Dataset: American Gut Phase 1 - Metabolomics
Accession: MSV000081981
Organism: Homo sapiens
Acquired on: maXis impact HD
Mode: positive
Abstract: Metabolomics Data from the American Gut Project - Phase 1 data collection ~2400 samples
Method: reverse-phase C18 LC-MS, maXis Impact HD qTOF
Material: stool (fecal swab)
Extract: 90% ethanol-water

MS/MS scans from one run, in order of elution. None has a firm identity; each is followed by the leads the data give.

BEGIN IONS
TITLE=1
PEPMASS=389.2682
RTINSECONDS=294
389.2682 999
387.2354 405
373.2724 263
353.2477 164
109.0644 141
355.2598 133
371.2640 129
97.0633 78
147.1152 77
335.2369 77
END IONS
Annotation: Tentative composition C24H37O4+.

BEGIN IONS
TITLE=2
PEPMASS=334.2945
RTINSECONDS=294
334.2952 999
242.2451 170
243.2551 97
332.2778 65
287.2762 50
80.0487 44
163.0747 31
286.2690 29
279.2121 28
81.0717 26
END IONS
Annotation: Tentative composition C18H40NO4+. This scan alone may not settle the call.

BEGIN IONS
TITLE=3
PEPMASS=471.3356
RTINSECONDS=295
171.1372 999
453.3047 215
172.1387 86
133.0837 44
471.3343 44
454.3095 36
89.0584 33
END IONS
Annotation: Candidate ion formulas, none certain: C24H47N4O3S+ 0.20.

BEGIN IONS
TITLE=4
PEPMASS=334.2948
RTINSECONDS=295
334.2949 999 C18H40NO4+ precursor
242.2477 376 C15H32NO+ (loss of C3H8O3)
286.2746 90 C17H36NO2+ (loss of CH4O2)
243.2563 64
228.2244 56
272.2498 49
287.2767 36
179.1528 33
206.9340 33
148.0986 31
END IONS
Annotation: Tentative composition C18H40NO4+.
Candidates, with the chance of each: 3-[2,3-dihydroxypropyl(dodecyl)amino]propane-1,2-diol, CCCCCCCCCCCCN(CC(O)CO)CC(O)CO as [M+H]+, p=0.08; 9,18-dihydroxyoctadecanoic acid, O=C(O)CCCCCCCC(O)CCCCCCCCCO as [M+NH4]+, p=0.03; not listed, p=0.89

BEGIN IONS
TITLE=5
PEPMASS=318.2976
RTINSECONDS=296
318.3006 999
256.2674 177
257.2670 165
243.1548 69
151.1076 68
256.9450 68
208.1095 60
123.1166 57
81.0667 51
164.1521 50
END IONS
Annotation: Unknown.

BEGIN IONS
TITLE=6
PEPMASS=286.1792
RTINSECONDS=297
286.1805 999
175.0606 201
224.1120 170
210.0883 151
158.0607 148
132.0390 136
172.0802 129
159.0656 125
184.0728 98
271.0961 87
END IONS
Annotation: No annotation.

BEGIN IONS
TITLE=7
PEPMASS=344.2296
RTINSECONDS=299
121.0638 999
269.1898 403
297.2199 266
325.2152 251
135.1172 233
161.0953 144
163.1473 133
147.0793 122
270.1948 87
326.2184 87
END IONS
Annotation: By mass alone: 163.1473 C12H19+, 135.1172 C10H15+.

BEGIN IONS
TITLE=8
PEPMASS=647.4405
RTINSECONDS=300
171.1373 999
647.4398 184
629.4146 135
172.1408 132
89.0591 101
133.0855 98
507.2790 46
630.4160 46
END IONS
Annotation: By mass alone: 133.0855 C6H13O3+, 89.0591 C4H9O2+.

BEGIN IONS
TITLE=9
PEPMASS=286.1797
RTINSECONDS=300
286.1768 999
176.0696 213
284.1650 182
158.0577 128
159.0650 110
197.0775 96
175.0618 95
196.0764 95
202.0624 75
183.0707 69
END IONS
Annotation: No confident match or formula.

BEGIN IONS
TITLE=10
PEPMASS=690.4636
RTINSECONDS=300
171.1369 999 C10H19O2+
690.4632 637 C32H68NO14+ precursor
673.4245 120
172.1409 120
133.0850 94 C6H13O3+
89.0593 66 C4H9O2+
675.4455 35
127.1111 31
687.3411 30
216.1641 27
END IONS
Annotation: Likely CCCCCCCC(=O)OCCOCCOCCOCCOCCOCCOCCOCCOCCOCCOCCOCCO (C32H64O14, [M+NH4]+). Class: Fatty Acyls.
Candidates for C32H64O14 [M+NH4]+, with the chance of each: CCCCCCCC(=O)OCCOCCOCCOCCOCCOCCOCCOCCOCCOCCOCCOCCO, p=0.73; not listed, p=0.27

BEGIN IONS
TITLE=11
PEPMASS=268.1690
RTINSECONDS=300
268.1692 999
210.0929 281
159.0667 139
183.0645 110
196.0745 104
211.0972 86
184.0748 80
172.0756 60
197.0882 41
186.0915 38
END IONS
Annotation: Composition C18H22NO+; not identified further. This scan alone may not settle the call.

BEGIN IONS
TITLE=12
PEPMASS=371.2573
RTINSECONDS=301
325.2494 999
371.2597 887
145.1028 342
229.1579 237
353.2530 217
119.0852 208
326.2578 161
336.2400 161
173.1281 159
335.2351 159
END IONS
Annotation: Mass differences fit 2 H2O to 335.2351. By mass alone: 119.0852 C9H11+.

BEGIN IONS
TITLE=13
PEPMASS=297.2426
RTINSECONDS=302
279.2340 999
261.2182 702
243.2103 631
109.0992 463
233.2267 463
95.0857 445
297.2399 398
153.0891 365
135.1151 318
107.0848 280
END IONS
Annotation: Composition C18H33O3+; not identified further.

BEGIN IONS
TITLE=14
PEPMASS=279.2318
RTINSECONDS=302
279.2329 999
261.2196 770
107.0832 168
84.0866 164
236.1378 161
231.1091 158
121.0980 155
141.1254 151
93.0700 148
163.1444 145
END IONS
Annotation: Candidate ion formulas, none certain: C18H31O2+ 0.59. Under C18H31O2+: fragment formulas: 261.2196 C18H29O+, 93.0700 C7H9+.

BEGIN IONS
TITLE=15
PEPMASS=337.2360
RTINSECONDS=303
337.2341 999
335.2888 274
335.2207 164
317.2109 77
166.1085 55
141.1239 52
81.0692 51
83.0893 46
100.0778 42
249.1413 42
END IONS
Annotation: By mass alone: 81.0692 C6H9+.

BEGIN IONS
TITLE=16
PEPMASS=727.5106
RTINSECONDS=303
337.2346 999
413.2656 362
338.2416 261
335.2150 73
414.2726 71
339.2273 60 C21H32NaO2+
713.3397 51
411.2550 45
725.3605 41
442.1177 36
END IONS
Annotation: Tentative composition C42H72NaO8+.

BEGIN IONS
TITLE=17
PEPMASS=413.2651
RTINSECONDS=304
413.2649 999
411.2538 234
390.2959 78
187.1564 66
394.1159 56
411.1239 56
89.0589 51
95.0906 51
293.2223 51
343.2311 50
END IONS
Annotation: Composition C24H38NaO4+; not identified further. This scan alone may not settle the call.

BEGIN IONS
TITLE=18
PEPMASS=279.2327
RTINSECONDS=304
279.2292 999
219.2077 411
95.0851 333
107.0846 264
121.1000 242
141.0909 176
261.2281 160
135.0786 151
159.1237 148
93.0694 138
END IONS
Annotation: By mass alone: 141.0909 C8H13O2+, 107.0846 C8H11+, 95.0851 C7H11+, 93.0694 C7H9+.

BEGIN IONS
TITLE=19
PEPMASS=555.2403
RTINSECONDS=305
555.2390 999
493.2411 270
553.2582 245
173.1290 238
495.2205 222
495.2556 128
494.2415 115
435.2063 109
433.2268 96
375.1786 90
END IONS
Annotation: Mass differences fit C2H4O2 to 495.2205.

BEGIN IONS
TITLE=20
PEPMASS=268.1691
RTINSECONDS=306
268.1688 999 C18H22NO+ precursor
210.0916 165 C14H12NO+ (loss of C4H10)
183.0670 78 C12H9NO+•
159.0682 74 C10H9NO+•
196.0759 66 C13H10NO+ (loss of C5H12)
211.0966 50
184.0740 42
172.0765 26
98.9825 21
197.0804 20
END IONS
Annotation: Likely formula C18H21NO ([M+H]+, ion C18H22NO+). This scan alone may not settle the call.
Candidates for C18H21NO [M+H]+, with the chance of each: CCCC(C)=C1CC1c1[nH]c2ccccc2c(=O)c1C, p=0.07; CCCCC=C1CC1c1[nH]c2ccccc2c(=O)c1C, p=0.06; not listed, p=0.87

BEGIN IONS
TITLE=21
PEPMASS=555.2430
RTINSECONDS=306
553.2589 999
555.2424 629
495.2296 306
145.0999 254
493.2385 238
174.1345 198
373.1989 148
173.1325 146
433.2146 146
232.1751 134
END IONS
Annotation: By mass alone: 173.1325 C13H17+.

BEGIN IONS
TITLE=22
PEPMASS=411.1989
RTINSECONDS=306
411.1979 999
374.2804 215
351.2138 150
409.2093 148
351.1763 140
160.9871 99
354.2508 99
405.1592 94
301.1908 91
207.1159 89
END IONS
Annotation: Tentative composition C19H32NaO8+. This scan alone may not settle the call.

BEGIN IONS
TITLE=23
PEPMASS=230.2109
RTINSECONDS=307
230.2110 999 C13H28NO2+ precursor
202.2154 449 C12H28NO+ (loss of CO)
212.1981 109
212.1639 69
152.1510 65
97.0993 61
203.2249 61
226.8617 61
186.1477 44 C10H20NO2+ (loss of C3H8)
212.2350 38
END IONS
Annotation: Tentative composition C13H28NO2+.

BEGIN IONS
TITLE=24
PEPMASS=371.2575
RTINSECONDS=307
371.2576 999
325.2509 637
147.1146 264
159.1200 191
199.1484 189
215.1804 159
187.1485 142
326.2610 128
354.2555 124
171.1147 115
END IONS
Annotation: Composition C24H35O3+; not identified further.

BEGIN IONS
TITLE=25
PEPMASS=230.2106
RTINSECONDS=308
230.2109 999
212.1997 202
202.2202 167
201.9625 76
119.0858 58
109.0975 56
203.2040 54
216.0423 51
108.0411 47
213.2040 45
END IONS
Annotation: Tentative composition C13H28NO2+.

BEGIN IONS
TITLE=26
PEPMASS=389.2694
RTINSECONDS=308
371.2582 999 C24H35O3+ (loss of H2O)
325.2523 539 C23H33O+ (loss of CH2O2 + H2O)
353.2451 246 C24H33O2+ (loss of 2 H2O)
372.2585 220
147.1156 183 C11H15+
389.2655 148 C24H37O4+ precursor
326.2561 131
145.0991 120
335.2317 106
307.2425 101 C23H31+ (loss of CH6O4)
END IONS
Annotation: Tentatively 3,12-Diketocholanic acid, CC(CCC(=O)O)C1CCC2C3CCC4CC(=O)CCC4(C)C3CC(=O)C12C or a related isomer (C24H36O4, [M+H]+). Class: Steroids and steroid derivatives.
Candidates for C24H36O4 [M+H]+, with the chance of each: 3,12-Diketocholanic acid, CC(CCC(=O)O)C1CCC2C3CCC4CC(=O)CCC4(C)C3CC(=O)C12C, p=0.32; 7,12-Dioxo-5beta-cholan-24-oic acid, CC(CCC(=O)O)C1CCC2C3C(=O)CC4CCCCC4(C)C3CC(=O)C12C, p=0.05; not listed, p=0.63

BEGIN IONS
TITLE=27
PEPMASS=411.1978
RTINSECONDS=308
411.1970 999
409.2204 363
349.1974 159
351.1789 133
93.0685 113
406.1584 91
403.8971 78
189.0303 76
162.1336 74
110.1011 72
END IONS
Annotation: Tentative composition C19H32NaO8+.

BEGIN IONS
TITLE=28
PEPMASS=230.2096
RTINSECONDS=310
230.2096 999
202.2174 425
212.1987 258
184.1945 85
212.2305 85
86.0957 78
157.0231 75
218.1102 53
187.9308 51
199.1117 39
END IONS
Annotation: Mass differences fit H2O to 212.1987. By mass alone: 86.0957 C5H12N+.

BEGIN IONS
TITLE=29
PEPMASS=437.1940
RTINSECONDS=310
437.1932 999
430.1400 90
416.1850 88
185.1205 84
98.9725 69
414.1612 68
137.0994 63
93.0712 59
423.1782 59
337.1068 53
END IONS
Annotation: Tentative composition C24H30NaO6+. This scan alone may not settle the call.

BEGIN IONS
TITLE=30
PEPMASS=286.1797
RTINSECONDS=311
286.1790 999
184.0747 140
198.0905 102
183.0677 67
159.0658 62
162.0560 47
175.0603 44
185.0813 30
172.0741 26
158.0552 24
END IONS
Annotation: Candidate ion formulas, none certain: C18H24NO2+ 0.72. The first would be C18H23NO2 as [M+H]+. Under C18H24NO2+: main product ions: 198.0905 C13H12NO+, 184.0747 C12H10NO+.

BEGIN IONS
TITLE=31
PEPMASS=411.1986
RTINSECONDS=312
411.1995 999 C19H32NaO8+ precursor
149.1321 270 C11H17+
409.2166 225
351.1802 165 C19H27O6+ (loss of H5NaO2)
291.1585 96 C17H23O4+
119.0818 90
352.1873 72 C19H28O6+•
93.0712 65
329.1960 63 C17H29O6+ (loss of C2H3NaO2)
189.1659 58
END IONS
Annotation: Likely formula C19H32O8 ([M+Na]+, ion C19H32NaO8+). Class: Carboxylic acids and derivatives. This scan alone may not settle the call.

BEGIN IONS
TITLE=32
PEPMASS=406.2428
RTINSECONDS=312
149.1315 999 C11H17+
329.1955 647 C17H29O6+ (loss of C2H7NO2)
189.1648 188
209.1490 173
107.0883 171
121.1020 161
327.2160 127 C18H31O5+ (loss of CH5NO3)
133.1018 116
269.1809 96
330.1935 89
END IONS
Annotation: Likely formula C19H32O8 ([M+NH4]+, ion C19H36NO8+).
Candidates for C19H32O8 [M+NH4]+, with the chance of each: Dihydroroseoside, CC(C=CC1(O)C(C)CC(=O)CC1(C)C)OC1OC(CO)C(O)C(O)C1O, p=0.11; Rehmaionoside C, CC(=O)C=CC1(O)C(C)(C)CCCC1(C)OC1OC(CO)C(O)C(O)C1O, p=0.11; CC(=O)C=CC1C(C)C(OC2OC(CO)C(O)C(O)C2O)C(O)CC1(C)C, p=0.06; not listed, p=0.72

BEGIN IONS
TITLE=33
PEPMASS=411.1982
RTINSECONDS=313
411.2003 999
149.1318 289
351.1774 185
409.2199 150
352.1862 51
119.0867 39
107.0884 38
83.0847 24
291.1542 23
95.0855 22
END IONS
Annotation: Mass differences fit C2H4O2 to 351.1774. By mass alone: 149.1318 C11H17+, 95.0855 C7H11+, 83.0847 C6H11+.

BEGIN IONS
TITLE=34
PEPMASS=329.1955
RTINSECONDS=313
149.1329 999 C11H17+
150.1356 313
107.0850 171 C8H11+
83.0821 104
311.2089 99
79.0527 95
269.1712 83
295.2249 83
121.1012 80 C9H13+
207.1775 76
END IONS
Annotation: Composition C17H29O6+; not identified further. This scan alone may not settle the call.
